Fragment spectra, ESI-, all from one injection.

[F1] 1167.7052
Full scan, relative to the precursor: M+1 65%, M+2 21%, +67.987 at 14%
(306.0843 999) <C11H16NO9->
(1167.7108 398) <C57H103N2O22- (precursor)>
(87.0080 317)
(158.0450 244)
(218.0676 107) <C8H12NO6->
(154.0519 73) <C7H8NO3->
(186.0407 56) <C7H8NO5->
(75.0078 55)
(199.0882 41) <C12H11N2O->
-> Likely formula C57H104N2O22 ([M-H]-, ion C57H103N2O22-). Confidence 0.87. It comes off at 7.8 min. Collision energy 25.
Possible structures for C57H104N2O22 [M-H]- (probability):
- CCCCCCCCCCCCCC=CC(O)C(COC1OC(CO)C(OC2OC(CO)C(O)C(OC3(C(=O)O)CC(O)C(NC(=O)CO)C(C(O)C(O)CO)O3)C2O)C(O)C1O)NC(=O)CCCCCCCCCCCCCCC, p=0.43
- none of these, p=0.57

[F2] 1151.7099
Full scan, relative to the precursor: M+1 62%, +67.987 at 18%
(290.0894 999) <C11H16NO8->
(87.0080 355)
(1151.7107 335) <C57H103N2O21- (precursor)>
(142.0505 70) <C6H8NO3->
(126.0557 47) <C6H8NO2->
(113.0237 39)
(89.0237 36)
(119.0343 31)
(170.0459 30)
(101.0238 29)
(83.0131 29)
(138.0555 27)
(168.0667 25)
(100.0398 22)
(143.0345 22)
-> Likely formula C57H104N2O21 ([M-H]-, ion C57H103N2O21-). Confidence 0.95. It comes off at 7.7 min. Collision energy 25.
Possible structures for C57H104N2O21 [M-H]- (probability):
- GM3 d18:1/16:0, CCCCCCCCCCCCCC=CC(O)C(COC1OC(CO)C(OC2OC(CO)C(O)C(OC3(C(=O)O)CC(O)C(NC(C)=O)C(C(O)C(O)CO)O3)C2O)C(O)C1O)NC(=O)CCCCCCCCCCCCCCC, p=0.30
- GM3 d20:1/14:0, CCCCCCCCCCCCCCCC=CC(O)C(COC1OC(CO)C(OC2OC(CO)C(O)C(OC3(C(=O)O)CC(O)C(NC(C)=O)C(C(O)C(O)CO)O3)C2O)C(O)C1O)NC(=O)CCCCCCCCCCCCC, p=0.10
- CCCCCCCCCCCCCCC=CC(O)C(COC1OC(CO)C(OC2OC(CO)C(O)C(OC3(C(=O)O)CC(O)C(NC(C)=O)C(C(O)C(O)CO)O3)C2O)C(O)C1O)NC(=O)CCCCCCCCCCCCCC, p=0.03
- CCCCCCCCCC=CC(O)C(COC1OC(CO)C(OC2OC(CO)C(O)C(OC3(C(=O)O)CC(O)C(NC(C)=O)C(C(O)C(O)CO)O3)C2O)C(O)C1O)NC(=O)CCCCCCCCCCCCCCCCCCC, p=0.03
- none of these, p=0.54

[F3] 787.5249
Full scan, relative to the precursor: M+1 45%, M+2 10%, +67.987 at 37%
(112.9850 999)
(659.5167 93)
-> Ion formula probably C39H77N2NaO10P-. Another ion of the same compound would help confirm this. It comes off at 7.8 min. Collision energy 25.

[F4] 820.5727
(281.2498 999) <C18H33O2->
(282.2531 484)
(327.2347 283) <C22H31O2->
(328.2379 260)
(283.2443 153) <C21H31->
(284.2479 114)
(760.5548 101)
(152.9955 99) <C3H6O5P->
(271.2297 70) <C16H31O3->
(538.2657 30)
(229.1971 23)
-> A weak lead: PC 34:1;O, C42H82NO9P, [M+HCOO]-. Confidence 0.52. The spectrum may be mixed. It comes off at 7.8 min. Collision energy 25.

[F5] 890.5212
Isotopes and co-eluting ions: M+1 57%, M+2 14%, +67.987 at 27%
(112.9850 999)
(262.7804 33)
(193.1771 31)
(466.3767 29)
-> Ion formula probably C46H78NNaO12P-. Another ion of the same compound would help confirm this. It comes off at 7.8 min. Collision energy 25.

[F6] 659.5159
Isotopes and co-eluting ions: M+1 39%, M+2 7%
(659.5164 999) <C36H72N2O6P- (precursor)>
(168.0430 399) <C4H11NO4P->
(78.9582 132)
-> Probably SM 31:1;O2, C36H73N2O6P, as [M-H]-. Confidence 0.72. It comes off at 7.8 min. Collision energy 25.

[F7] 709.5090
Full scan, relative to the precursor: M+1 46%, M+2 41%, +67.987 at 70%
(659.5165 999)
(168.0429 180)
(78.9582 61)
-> Ion formula probably C37H75ClN2O6P-. It comes off at 7.8 min. Collision energy 25.

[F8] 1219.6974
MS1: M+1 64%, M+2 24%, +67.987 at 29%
(290.0892 999) <C11H16NO8->
(1151.7094 420)
(312.0718 352) <C11H15NNaO8->
(87.0080 336)
(1173.7020 153)
(210.0388 96) <C7H9NNaO5->
(142.0504 81)
(168.0273 76)
(113.0238 49)
(330.0811 36)
(154.0504 36)
(168.0662 33)
(169.0112 32)
(83.0129 31)
(1052.1647 31)
(188.9180 30)
(143.0349 29)
(653.6640 29)
(872.1702 29)
(101.0235 28)
(295.2145 24)
(112.9311 24)
-> Tentatively GM3 d18:0/16:1, CCCCCCC=CCCCCCCCC(=O)NC(COC1OC(CO)C(OC2OC(CO)C(O)C(OC3(C(=O)O)CC(O)C(NC(C)=O)C(C(O)C(O)CO)O3)C2O)C(O)C1O)C(O)CCCCCCCCCCCCCCC or a related isomer (C57H104N2O21, [M-H+HCOONa]-). Likely class: Sphingolipids. Another ion of the same compound would help confirm this. Confidence 0.52. It comes off at 7.7 min. Collision energy 25.

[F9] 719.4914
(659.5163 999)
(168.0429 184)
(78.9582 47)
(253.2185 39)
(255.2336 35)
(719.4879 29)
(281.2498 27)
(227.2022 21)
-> The ion is C38H72O10P-. A better scan would help confirm this. The spectrum may be mixed. It comes off at 7.7 min. Collision energy 25.

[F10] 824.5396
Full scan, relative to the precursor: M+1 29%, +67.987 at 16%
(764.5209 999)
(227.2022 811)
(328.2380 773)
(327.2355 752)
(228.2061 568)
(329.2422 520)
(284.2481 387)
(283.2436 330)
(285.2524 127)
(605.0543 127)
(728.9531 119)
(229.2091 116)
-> Ion formula probably C45H77NO10P-. The selected precursor is its M+2 isotope peak. It comes off at 7.8 min. Collision energy 25.

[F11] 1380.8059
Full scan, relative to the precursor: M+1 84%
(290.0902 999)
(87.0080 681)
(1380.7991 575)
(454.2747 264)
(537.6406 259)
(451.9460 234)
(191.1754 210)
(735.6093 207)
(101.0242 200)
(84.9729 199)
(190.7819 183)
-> Likely formula C67H119N3O26 ([M-H]-, ion C67H118N3O26-). It comes off at 7.8 min. Collision energy 25.

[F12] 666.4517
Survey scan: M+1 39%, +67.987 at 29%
(303.2340 999) <C20H31O2->
(666.4586 128) <C37H65NO7P- (precursor)>
(380.2238 127)
(301.9479 61)
(259.2455 49)
(362.2121 44) <C17H33NO5P->
(140.0119 36)
(201.7936 29)
(189.8512 29)
(299.9196 28)
(91.9499 25)
-> Likely formula C37H66NO7P ([M-H]-, ion C37H65NO7P-). Likely class: Glycerophospholipids. Confidence 0.96. It comes off at 7.8 min. Collision energy 25.

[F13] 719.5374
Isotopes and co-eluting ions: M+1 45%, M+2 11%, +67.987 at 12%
(659.5163 999) <C36H72N2O6P->
(168.0429 219) <C4H11NO4P->
(78.9582 61)
-> Probably SM 32:1;O2, C37H75N2O6P, as [M+HCOO]-. Confidence 0.87. It comes off at 7.8 min. Collision energy 25.

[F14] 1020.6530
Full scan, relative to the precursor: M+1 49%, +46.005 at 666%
(179.0560 999) <C6H11O6->
(89.0238 883) <C3H5O3->
(161.0451 771)
(101.0238 767) <C4H5O3->
(1020.6506 761) <C52H94NO18- (precursor)>
(221.0672 630) <C8H13O7->
(143.0348 563) <C6H7O4->
(696.5452 498) <C40H74NO8->
(113.0240 448) <C5H5O3->
(174.9557 316)
(119.0347 311) <C4H7O4->
(534.4927 278)
(263.0780 256) <C10H15O8->
(87.0081 122) <C3H3O3->
(858.5917 112) <C50H82O11-•>
(125.0235 88)
(131.0347 81) <C5H7O4->
(786.6536 77)
(107.0345 76) <C3H7O4->
(282.9815 73)
(149.0450 71)
(132.0530 69)
(500.8295 69)
(570.6772 67)
(341.1098 65) <C12H21O11->
(255.9559 65)
(783.9119 64)
(752.9405 63)
-> Tentatively iGb3Cer d18:1/16:1, CCCCCCCCCC=CCCCCC(=O)NC(COC1OC(CO)C(OC2OC(CO)C(O)C(OC3OC(CO)C(O)C(O)C3O)C2O)C(O)C1O)C(O)C=CCCCCCCCCCCCCC or a related isomer (C52H95NO18, [M-H]-). Confidence 0.52. It comes off at 7.8 min. Collision energy 25.

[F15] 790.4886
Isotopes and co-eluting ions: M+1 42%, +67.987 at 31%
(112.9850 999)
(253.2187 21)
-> The ion is C38H74NNaO12P-. Another ion of the same compound would help confirm this. It comes off at 7.9 min. Collision energy 25.

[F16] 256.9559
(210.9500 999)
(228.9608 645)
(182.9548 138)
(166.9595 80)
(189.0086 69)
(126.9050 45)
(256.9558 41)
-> Reads as inorganic or metal-containing ion. Confidence 0.80. It comes off at 7.8 min. Collision energy 25.

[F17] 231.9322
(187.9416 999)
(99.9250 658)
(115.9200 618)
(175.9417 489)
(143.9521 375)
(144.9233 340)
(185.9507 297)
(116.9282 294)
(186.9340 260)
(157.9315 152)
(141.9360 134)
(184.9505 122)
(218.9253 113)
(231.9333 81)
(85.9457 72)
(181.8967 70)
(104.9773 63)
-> Reads as inorganic or metal-containing ion. Confidence 0.80. It comes off at 7.8 min. Collision energy 25.

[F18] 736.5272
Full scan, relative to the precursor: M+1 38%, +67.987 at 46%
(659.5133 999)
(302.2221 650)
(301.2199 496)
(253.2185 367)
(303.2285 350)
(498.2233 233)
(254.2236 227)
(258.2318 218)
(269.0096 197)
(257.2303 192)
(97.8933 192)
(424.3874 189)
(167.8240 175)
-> Ion formula probably C39H77ClN2O6P-. The selected precursor is its M+1 isotope peak. It comes off at 7.8 min. Collision energy 25.

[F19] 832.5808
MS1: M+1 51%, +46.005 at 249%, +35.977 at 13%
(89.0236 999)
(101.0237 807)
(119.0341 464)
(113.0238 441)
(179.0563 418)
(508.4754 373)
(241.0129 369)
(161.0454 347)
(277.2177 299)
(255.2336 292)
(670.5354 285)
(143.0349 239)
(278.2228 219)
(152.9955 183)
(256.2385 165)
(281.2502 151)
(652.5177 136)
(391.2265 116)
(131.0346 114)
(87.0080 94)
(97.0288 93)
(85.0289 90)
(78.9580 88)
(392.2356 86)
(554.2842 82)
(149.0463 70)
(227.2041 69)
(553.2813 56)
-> Ion formula probably C44H82NO13-. It comes off at 7.9 min. Collision energy 25.

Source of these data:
Organism: Homo sapiens
Instrument: ABI Sciex 6600 TripleTOF
Preparation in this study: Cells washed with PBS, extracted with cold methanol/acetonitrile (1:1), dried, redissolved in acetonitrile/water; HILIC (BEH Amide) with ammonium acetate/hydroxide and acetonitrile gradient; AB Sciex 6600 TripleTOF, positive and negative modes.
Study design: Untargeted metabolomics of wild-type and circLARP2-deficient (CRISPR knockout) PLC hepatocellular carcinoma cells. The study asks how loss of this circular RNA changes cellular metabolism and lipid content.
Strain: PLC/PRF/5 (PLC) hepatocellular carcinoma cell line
Material: Cultured cells
Genotype: wild type
Run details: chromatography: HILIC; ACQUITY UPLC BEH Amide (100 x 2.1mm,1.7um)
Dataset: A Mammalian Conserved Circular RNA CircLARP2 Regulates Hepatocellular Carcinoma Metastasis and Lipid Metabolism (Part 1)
